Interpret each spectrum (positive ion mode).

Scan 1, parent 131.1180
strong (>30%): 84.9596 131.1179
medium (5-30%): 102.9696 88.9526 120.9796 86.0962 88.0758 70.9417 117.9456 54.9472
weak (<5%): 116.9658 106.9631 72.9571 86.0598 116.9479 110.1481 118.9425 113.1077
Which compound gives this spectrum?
Reads as inorganic or metal-containing ion. Estimated probability 0.80. Observed at 2.8 min.

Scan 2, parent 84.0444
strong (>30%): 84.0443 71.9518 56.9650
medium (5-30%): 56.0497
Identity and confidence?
Ion formula C4H6NO+; adduct and structure open. Another ion of the same compound would help confirm this. Observed at 2.8 min.

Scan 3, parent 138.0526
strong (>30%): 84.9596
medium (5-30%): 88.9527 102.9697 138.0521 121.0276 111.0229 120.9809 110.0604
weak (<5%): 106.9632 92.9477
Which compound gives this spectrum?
Best ion formula, uncertain: C5H9NNaO2+. Another ion of the same compound would help confirm this. Some main peaks are unassigned, so the spectrum may be mixed. Observed at 2.8 min.

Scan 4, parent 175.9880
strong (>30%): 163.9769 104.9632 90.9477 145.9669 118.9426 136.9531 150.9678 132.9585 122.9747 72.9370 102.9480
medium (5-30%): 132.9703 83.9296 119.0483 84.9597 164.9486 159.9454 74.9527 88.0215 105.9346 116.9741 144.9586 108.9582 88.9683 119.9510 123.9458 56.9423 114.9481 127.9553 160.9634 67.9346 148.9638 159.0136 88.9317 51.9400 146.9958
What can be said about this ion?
Reads as inorganic or metal-containing ion. Estimated probability 0.80. Observed at 2.8 min.

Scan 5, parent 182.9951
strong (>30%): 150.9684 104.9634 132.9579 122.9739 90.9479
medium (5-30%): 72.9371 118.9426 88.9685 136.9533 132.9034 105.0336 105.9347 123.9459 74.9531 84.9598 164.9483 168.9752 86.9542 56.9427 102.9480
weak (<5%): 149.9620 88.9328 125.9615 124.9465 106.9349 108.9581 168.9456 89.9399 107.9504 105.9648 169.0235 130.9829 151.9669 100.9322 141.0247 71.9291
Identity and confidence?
Reads as inorganic or metal-containing ion. Estimated probability 0.80. Observed at 2.8 min.

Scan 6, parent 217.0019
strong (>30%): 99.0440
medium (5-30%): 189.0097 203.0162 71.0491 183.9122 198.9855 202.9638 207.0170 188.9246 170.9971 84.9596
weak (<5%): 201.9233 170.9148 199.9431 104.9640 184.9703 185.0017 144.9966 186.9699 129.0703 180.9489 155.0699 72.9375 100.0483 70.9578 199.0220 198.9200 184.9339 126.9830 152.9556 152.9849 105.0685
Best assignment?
Unknown. Observed at 2.8 min.

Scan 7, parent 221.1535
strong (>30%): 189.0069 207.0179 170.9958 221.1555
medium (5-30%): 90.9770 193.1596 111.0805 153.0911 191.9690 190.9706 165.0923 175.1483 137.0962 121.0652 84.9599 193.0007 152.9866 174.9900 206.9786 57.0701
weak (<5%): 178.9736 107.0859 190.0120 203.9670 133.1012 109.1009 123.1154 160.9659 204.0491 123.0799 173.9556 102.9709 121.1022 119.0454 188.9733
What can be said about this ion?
Best ion formula, uncertain: C14H21O2+. This spectrum alone may not be enough to confirm it. Some main peaks are unassigned, so the spectrum may be mixed. Observed at 2.8 min.

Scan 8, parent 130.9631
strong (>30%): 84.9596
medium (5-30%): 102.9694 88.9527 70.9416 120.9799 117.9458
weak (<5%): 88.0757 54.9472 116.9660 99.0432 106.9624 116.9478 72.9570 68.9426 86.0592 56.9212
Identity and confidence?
Reads as inorganic or metal-containing ion. Estimated probability 0.80. Observed at 2.8 min.

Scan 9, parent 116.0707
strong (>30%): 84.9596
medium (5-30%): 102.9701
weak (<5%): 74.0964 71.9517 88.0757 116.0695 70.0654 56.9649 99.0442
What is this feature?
Ion formula C5H10NO2+; adduct and structure open. Some main peaks are unassigned, so the spectrum may be mixed. Observed at 2.9 min.

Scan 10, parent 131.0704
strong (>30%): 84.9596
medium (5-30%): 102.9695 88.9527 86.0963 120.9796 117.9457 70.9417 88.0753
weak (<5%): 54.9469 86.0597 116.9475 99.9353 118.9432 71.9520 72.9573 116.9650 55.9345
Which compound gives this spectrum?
Best ion formula, uncertain: C6H11O3+. Another ion of the same compound would help confirm this. Some main peaks are unassigned, so the spectrum may be mixed. Observed at 2.9 min.

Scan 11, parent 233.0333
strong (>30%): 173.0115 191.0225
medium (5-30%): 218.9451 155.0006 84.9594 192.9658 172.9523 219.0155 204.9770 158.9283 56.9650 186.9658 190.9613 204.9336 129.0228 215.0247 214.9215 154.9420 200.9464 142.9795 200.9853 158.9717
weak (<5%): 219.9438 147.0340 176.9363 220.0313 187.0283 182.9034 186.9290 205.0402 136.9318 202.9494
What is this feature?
Reads as inorganic or metal-containing ion. Estimated probability 0.80. Observed at 2.9 min.

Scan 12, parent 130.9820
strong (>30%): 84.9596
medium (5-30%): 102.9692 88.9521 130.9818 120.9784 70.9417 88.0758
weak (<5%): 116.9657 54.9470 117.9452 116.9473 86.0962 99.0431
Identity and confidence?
Reads as inorganic or metal-containing ion. Estimated probability 0.80. Observed at 2.9 min.

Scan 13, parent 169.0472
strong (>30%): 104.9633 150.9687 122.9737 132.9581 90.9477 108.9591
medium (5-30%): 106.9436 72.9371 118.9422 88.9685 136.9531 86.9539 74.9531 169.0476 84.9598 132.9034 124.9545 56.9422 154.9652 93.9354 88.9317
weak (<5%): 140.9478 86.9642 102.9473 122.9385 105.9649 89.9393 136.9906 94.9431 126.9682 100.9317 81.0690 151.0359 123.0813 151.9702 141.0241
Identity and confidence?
Reads as inorganic or metal-containing ion. Estimated probability 0.80. Observed at 2.9 min.

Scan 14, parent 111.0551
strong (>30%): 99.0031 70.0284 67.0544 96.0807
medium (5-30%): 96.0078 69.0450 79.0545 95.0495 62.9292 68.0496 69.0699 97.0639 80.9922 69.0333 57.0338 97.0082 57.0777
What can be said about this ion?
Losses from the precursor: C2H2O to 69.0450, HNCO to 68.0496. Observed at 2.9 min.

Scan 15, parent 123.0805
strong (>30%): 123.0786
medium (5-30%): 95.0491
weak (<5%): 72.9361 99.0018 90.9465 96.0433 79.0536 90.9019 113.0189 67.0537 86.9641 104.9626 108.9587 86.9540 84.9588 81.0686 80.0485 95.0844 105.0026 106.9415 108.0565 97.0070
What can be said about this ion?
Losses from the precursor: C2H4 to 95.0491. Observed at 2.9 min.

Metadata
Species named by the depositors: Mus musculus
Mass spectrometer: Q Exactive HF
Data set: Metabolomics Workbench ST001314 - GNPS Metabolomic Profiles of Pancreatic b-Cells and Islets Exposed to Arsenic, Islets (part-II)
